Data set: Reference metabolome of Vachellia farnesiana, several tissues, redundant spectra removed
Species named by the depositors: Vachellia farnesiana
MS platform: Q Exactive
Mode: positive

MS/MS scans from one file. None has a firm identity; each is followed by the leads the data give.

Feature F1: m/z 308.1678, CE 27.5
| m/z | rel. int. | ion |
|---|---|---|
| 58.996 | 5 | C2H3S+ |
| 61.011 | 28 | C2H5S+ |
| 67.055 | 3 |  |
| 70.041 | 19 |  |
| 75.027 | 4 |  |
| 76.022 | 4 | C2H6NS+ |
| 81.070 | 4 | C6H9+ |
| 85.029 | 9 | C4H5O2+ |
| 87.027 | 43 | C4H7S+ |
| 105.001 | 4 |  |
| 105.037 | 6 | C4H9OS+ |
| 118.065 | 5 | C8H8N+ |
| 133.032 | 100 | C5H9O2S+ |
| 176.143 | 67 | C12H18N+ |
| 308.168 | 90 | precursor |
Which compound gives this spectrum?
Best ion formula, uncertain: C17H26NO2S+.

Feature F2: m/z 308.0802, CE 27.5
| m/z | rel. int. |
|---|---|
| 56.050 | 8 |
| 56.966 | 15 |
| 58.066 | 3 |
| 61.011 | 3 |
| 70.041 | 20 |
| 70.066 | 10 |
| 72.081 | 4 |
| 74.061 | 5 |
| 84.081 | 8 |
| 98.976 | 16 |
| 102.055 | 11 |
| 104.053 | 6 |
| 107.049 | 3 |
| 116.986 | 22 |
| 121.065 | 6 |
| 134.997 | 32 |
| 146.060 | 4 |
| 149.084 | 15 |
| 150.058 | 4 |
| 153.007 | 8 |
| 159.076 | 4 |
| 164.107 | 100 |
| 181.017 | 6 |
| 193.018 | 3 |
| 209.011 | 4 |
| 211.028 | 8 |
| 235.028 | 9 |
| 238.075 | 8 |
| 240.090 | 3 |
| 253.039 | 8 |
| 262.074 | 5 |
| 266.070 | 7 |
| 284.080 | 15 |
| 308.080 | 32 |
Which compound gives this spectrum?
Fragments with one fitting formula: 164.107 C10H14NO+, 121.065 C8H9O+, 102.055 C4H8NO2+, 84.081 C5H10N+.

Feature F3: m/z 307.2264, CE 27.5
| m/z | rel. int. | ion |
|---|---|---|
| 55.019 | 18 | C3H3O+ |
| 55.055 | 37 | C4H7+ |
| 67.055 | 44 | C5H7+ |
| 69.071 | 19 | C5H9+ |
| 70.041 | 38 |  |
| 79.055 | 61 | C6H7+ |
| 81.071 | 46 | C6H9+ |
| 83.050 | 11 | C5H7O+ |
| 83.086 | 18 | C6H11+ |
| 91.055 | 43 | C7H7+ |
| 93.070 | 43 | C7H9+ |
| 95.050 | 13 | C6H7O+ |
| 95.086 | 22 | C7H11+ |
| 97.065 | 19 | C6H9O+ |
| 97.102 | 25 | C7H13+ |
| 105.070 | 43 | C8H9+ |
| 107.050 | 16 | C7H7O+ |
| 107.086 | 100 | C8H11+ |
| 109.065 | 13 | C7H9O+ |
| 109.101 | 15 | C8H13+ |
| 117.070 | 10 | C9H9+ |
| 119.086 | 22 | C9H11+ |
| 121.101 | 15 | C9H13+ |
| 125.096 | 31 | C8H13O+ |
| 131.086 | 15 | C10H11+ |
| 133.101 | 22 | C10H13+ |
| 135.080 | 11 | C9H11O+ |
| 145.101 | 21 | C11H13+ |
| 147.117 | 19 | C11H15+ |
| 149.096 | 28 | C10H13O+ |
| 159.117 | 14 | C12H15+ |
| 203.128 | 19 |  |
| 257.190 | 12 | C18H25O+ |
| 275.200 | 80 | C18H27O2+ |
| 289.216 | 10 | C19H29O2+ |
| 307.229 | 13 | precursor |
Best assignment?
A weak lead: FA 18:4;O methyl ester, C19H30O3, [M+H]+.

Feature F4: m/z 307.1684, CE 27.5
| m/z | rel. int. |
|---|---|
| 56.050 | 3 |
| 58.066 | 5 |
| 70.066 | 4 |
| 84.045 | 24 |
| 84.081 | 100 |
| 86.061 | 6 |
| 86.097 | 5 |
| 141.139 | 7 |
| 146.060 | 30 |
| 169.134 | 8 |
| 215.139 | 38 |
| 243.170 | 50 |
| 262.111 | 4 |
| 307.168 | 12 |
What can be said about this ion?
Formula candidates: C13H27N2O4S+, score 0.59. If right, neutral C13H26N2O4S, [M+H]+. If C13H27N2O4S+: peaks explained: 243.170 C12H23N2O3+, 215.139 C10H19N2O3+, 169.134 C9H17N2O+, 146.060 C9H8NO+, 141.139 C8H17N2+, 86.097 C5H12N+, 86.061 C4H8NO+, 84.081 C5H10N+, 84.045 C4H6NO+, 58.066 C3H8N+.

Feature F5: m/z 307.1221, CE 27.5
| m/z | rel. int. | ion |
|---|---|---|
| 56.966 | 4 |  |
| 60.045 | 3 |  |
| 70.066 | 8 | C4H8N+ |
| 70.959 | 4 |  |
| 72.938 | 9 |  |
| 81.045 | 11 | C4H5N2+ |
| 84.081 | 6 | C5H10N+ |
| 85.029 | 4 | C4H5O2+ |
| 86.097 | 6 | C5H12N+ |
| 90.948 | 8 |  |
| 97.029 | 3 |  |
| 108.958 | 4 |  |
| 122.071 | 100 | C6H8N3+ |
| 132.958 | 6 |  |
| 133.034 | 4 |  |
| 136.062 | 4 |  |
| 144.048 | 56 | C6H10NOS+ |
| 144.958 | 5 |  |
| 146.060 | 4 |  |
| 150.969 | 6 |  |
| 158.974 | 13 |  |
| 162.969 | 7 |  |
| 163.004 | 7 |  |
| 164.082 | 96 | C8H10N3O+ |
| 168.958 | 5 |  |
| 174.132 | 5 |  |
| 176.985 | 9 |  |
| 186.969 | 6 |  |
| 205.016 | 6 |  |
| 216.980 | 8 |  |
| 217.015 | 9 |  |
| 231.071 | 4 |  |
| 234.990 | 37 |  |
| 253.001 | 8 |  |
| 289.037 | 5 |  |
| 307.122 | 6 | precursor |
What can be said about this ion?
Ion formula C14H19N4O2S+; adduct and structure open.
Chance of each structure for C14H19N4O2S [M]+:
  CC(=O)OCCc1sc[n+](Cc2cnc(C)nc2N)c1C, p=30%
  CC(=O)Nc1ccc(C[n+]2csc(CCO)c2C)c(N)n1, p=14%
  other, p=56%

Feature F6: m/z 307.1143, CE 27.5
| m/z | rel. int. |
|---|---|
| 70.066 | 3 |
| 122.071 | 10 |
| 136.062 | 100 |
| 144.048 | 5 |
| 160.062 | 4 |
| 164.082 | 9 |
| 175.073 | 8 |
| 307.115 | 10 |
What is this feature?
Formula candidates: C12H15N6O4+, score 0.16. Fragments with one fitting formula: 136.062 C5H6N5+, 122.071 C6H8N3+. Commonly read as 136.062 (protonated adenine), though other structures fit.

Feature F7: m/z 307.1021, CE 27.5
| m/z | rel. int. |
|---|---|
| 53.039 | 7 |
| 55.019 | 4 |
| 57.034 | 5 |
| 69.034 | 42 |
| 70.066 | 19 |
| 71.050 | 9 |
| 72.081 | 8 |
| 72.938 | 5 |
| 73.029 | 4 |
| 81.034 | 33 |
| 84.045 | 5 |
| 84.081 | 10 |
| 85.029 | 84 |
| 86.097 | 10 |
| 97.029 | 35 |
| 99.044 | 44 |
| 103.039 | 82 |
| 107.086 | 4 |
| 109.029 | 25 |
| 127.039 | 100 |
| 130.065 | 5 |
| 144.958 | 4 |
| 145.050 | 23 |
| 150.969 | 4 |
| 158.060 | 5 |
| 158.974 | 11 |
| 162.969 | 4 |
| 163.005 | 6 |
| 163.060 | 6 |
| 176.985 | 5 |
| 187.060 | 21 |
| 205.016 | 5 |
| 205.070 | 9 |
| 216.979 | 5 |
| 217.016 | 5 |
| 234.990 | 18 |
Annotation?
Mass differences fit C6H10O5 to 145.050, C6H12O6 to 127.039. Fragments with one fitting formula: 163.060 C6H11O5+, 145.050 C6H9O4+, 127.039 C6H7O3+, 109.029 C6H5O2+, 103.039 C4H7O3+, 99.044 C5H7O2+, 97.029 C5H5O2+, 86.097 C5H12N+, 84.081 C5H10N+, 81.034 C5H5O+.

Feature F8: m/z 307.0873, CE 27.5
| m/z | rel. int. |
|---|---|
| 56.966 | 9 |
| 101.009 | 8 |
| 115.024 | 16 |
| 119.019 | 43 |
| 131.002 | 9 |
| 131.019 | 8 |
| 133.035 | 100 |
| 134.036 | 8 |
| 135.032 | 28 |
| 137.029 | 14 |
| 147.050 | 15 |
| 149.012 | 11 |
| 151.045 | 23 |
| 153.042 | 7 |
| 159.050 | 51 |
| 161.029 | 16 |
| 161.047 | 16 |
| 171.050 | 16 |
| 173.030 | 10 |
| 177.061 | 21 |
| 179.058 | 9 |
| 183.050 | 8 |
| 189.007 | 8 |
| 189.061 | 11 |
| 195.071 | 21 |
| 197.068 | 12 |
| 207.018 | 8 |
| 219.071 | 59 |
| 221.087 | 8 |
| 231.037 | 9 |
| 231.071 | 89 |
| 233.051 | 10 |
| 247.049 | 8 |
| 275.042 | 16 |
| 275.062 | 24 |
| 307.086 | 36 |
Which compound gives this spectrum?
Mass differences fit CH4O to 275.062, C6H10O4 to 161.029.

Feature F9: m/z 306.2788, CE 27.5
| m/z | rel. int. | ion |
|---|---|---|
| 53.039 | 1 |  |
| 55.019 | 1 | C3H3O+ |
| 55.055 | 8 | C4H7+ |
| 57.071 | 1 | C4H9+ |
| 67.055 | 10 | C5H7+ |
| 69.071 | 9 | C5H9+ |
| 71.086 | 1 |  |
| 79.055 | 3 | C6H7+ |
| 81.071 | 9 | C6H9+ |
| 83.086 | 3 | C6H11+ |
| 85.053 | 3 |  |
| 86.061 | 1 | C4H8NO+ |
| 91.055 | 2 | C7H7+ |
| 93.070 | 2 | C7H9+ |
| 95.050 | 1 |  |
| 95.086 | 6 | C7H11+ |
| 97.102 | 1 | C7H13+ |
| 98.060 | 16 | C5H8NO+ |
| 105.070 | 1 | C8H9+ |
| 107.086 | 1 | C8H11+ |
| 109.065 | 1 | C7H9O+ |
| 109.101 | 2 | C8H13+ |
| 112.076 | 2 | C6H10NO+ |
| 119.086 | 1 | C9H11+ |
| 121.101 | 1 |  |
| 124.076 | 1 |  |
| 126.091 | 1 | C7H12NO+ |
| 137.059 | 2 |  |
| 140.107 | 1 | C8H14NO+ |
| 154.122 | 1 | C9H16NO+ |
| 165.127 | 2 | C11H17O+ |
| 182.154 | 1 |  |
| 196.170 | 1 | C12H22NO+ |
| 208.170 | 1 | C13H22NO+ |
| 275.201 | 1 |  |
| 306.279 | 100 | precursor |
Best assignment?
C20H36NO+; most likely C20H35NO as [M+H]+. No structure assigned.
Chance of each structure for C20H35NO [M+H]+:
  2-[(8Z,11Z)-heptadeca-8,11-dienyl]-4,5-dihydro-1,3-oxazole, CCCCCC=CCC=CCCCCCCCC1=NCCO1, p=49%
  other, p=51%

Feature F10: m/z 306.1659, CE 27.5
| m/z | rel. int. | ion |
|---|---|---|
| 55.935 | 8 |  |
| 56.050 | 5 | C3H6N+ |
| 56.966 | 6 |  |
| 60.045 | 29 | C2H6NO+ |
| 69.034 | 5 | C4H5O+ |
| 70.066 | 29 | C4H8N+ |
| 70.958 | 5 |  |
| 72.081 | 6 | C4H10N+ |
| 72.938 | 12 |  |
| 74.061 | 9 | C3H8NO+ |
| 81.045 | 5 | C4H5N2+ |
| 84.045 | 6 | C4H6NO+ |
| 84.081 | 8 | C5H10N+ |
| 86.097 | 75 | C5H12N+ |
| 87.056 | 13 | C3H7N2O+ |
| 90.948 | 10 |  |
| 108.959 | 5 |  |
| 122.071 | 53 | C6H8N3+ |
| 128.107 | 8 | C7H14NO+ |
| 132.958 | 7 |  |
| 133.035 | 6 |  |
| 144.048 | 25 |  |
| 144.958 | 5 |  |
| 149.961 | 6 |  |
| 150.969 | 8 |  |
| 158.974 | 11 |  |
| 162.969 | 7 |  |
| 163.005 | 8 |  |
| 164.082 | 42 | C8H10N3O+ |
| 173.129 | 100 | C8H17N2O2+ |
| 176.985 | 7 |  |
| 186.969 | 5 |  |
| 201.123 | 27 | C9H17N2O3+ |
| 216.979 | 7 |  |
| 234.990 | 32 |  |
| 253.000 | 7 |  |
Annotation?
Best ion formula, uncertain: C12H24N3O6+.
Chance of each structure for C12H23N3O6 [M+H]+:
  Leu-Ser-Ser, CC(C)CC(N)C(=O)NC(CO)C(=O)NC(CO)C(=O)O, p=15%
  Ser-Leu-Ser, CC(C)CC(NC(=O)C(N)CO)C(=O)NC(CO)C(=O)O, p=11%
  Ser-Ile-Ser, CCC(C)C(NC(=O)C(N)CO)C(=O)NC(CO)C(=O)O, p=8%
  Ile-Ser-Ser, CCC(C)C(N)C(=O)NC(CO)C(=O)NC(CO)C(=O)O, p=8%
  other, p=58%

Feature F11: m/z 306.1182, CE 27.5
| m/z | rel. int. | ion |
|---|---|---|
| 70.066 | 100 | C4H8N+ |
| 136.062 | 7 |  |
| 306.118 | 5 | precursor |
Identity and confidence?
Best ion formula, uncertain: C12H20NO8+.

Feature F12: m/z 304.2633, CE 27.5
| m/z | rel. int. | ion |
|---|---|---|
| 53.039 | 1 |  |
| 55.019 | 1 | C3H3O+ |
| 55.055 | 6 | C4H7+ |
| 57.071 | 1 | C4H9+ |
| 65.039 | 1 | C5H5+ |
| 67.055 | 20 | C5H7+ |
| 69.071 | 6 | C5H9+ |
| 69.973 | 1 |  |
| 70.066 | 1 | C4H8N+ |
| 79.055 | 7 | C6H7+ |
| 81.071 | 13 | C6H9+ |
| 83.086 | 1 | C6H11+ |
| 85.053 | 3 |  |
| 86.061 | 1 | C4H8NO+ |
| 88.076 | 1 |  |
| 91.055 | 3 | C7H7+ |
| 93.070 | 6 | C7H9+ |
| 95.050 | 1 | C6H7O+ |
| 95.086 | 9 | C7H11+ |
| 98.060 | 19 | C5H8NO+ |
| 105.070 | 2 | C8H9+ |
| 107.086 | 3 | C8H11+ |
| 109.101 | 3 | C8H13+ |
| 112.076 | 2 | C6H10NO+ |
| 119.086 | 1 | C9H11+ |
| 121.101 | 1 | C9H13+ |
| 123.117 | 1 | C9H15+ |
| 124.076 | 1 | C7H10NO+ |
| 131.085 | 1 |  |
| 138.091 | 1 |  |
| 140.107 | 1 | C8H14NO+ |
| 154.123 | 1 |  |
| 196.170 | 1 | C12H22NO+ |
| 208.170 | 1 | C13H22NO+ |
| 222.184 | 2 |  |
| 304.263 | 100 | precursor |
What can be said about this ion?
Best ion formula, uncertain: C20H34NO+.
Chance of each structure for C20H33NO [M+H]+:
  CCC=CCC=CCC=CCCCCCCCC1=NCCO1 (in silico), p=12%
  other, p=88%

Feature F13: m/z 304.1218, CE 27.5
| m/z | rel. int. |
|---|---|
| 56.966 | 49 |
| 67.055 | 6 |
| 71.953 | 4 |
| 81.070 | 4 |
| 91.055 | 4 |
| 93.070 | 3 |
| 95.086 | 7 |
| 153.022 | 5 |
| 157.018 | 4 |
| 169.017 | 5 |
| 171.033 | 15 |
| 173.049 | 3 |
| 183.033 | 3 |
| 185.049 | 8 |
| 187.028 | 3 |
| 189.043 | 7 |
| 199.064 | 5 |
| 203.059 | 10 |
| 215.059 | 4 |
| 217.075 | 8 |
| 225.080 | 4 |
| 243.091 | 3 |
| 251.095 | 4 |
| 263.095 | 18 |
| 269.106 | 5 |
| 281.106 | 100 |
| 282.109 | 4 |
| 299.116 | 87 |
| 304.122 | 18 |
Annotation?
Reads as calcium adduct ion (CaC15H22NO3+).

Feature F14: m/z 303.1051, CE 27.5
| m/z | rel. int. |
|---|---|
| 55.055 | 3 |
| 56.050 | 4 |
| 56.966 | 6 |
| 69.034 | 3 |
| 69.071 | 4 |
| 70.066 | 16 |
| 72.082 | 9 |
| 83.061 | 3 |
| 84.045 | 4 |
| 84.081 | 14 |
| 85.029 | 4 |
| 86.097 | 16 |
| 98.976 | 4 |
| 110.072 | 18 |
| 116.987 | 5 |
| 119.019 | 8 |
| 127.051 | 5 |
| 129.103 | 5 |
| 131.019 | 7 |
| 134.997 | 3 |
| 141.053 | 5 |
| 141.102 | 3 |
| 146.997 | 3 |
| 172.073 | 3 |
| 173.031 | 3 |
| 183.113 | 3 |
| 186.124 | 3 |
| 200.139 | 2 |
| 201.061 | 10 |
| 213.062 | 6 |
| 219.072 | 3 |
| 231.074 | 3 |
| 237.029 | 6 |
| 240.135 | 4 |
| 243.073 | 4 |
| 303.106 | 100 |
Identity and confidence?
Mass differences fit C6H10O5 to 141.053. Fragments with one fitting formula: 141.102 C7H13N2O+, 129.103 C6H13N2O+, 127.051 C5H7N2O2+, 110.072 C5H8N3+, 86.097 C5H12N+, 84.081 C5H10N+, 83.061 C4H7N2+. Commonly read as 110.072 (histidine immonium), 86.097 (leucine or isoleucine immonium), 84.081 (lysine or pipecolate immonium), though other structures fit.

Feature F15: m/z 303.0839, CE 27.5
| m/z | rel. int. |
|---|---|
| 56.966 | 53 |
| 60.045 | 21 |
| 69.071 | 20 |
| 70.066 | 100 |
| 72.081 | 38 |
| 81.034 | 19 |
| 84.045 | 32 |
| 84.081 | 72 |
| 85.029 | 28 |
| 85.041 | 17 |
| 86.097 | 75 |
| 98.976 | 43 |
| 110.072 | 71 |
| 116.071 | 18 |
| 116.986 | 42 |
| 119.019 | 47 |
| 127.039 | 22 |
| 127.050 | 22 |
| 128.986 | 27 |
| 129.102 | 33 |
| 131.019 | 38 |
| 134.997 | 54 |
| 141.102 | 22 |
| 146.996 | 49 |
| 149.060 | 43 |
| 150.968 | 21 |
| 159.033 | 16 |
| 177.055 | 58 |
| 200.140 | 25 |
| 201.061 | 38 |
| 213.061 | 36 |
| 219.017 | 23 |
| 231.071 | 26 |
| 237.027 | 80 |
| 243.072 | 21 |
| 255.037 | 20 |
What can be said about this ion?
Fragments with one fitting formula: 129.102 C6H13N2O+, 127.050 C5H7N2O2+, 127.039 C6H7O3+, 116.071 C5H10NO2+, 110.072 C5H8N3+, 86.097 C5H12N+, 85.029 C4H5O2+, 84.045 C4H6NO+. Commonly read as 110.072 (histidine immonium), 86.097 (leucine or isoleucine immonium), 84.045 (glutamate or glutamine fragment), though other structures fit.

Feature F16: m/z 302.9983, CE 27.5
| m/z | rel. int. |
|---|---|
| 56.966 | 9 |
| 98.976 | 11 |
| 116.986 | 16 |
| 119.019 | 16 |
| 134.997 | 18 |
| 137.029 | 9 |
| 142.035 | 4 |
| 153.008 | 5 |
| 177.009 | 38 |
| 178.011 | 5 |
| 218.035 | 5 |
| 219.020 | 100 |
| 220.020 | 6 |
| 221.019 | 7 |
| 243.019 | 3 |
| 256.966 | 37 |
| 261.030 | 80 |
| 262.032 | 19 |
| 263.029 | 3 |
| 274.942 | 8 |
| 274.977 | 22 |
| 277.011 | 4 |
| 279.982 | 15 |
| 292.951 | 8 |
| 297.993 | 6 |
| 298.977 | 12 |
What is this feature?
Likely metal adduct ion.
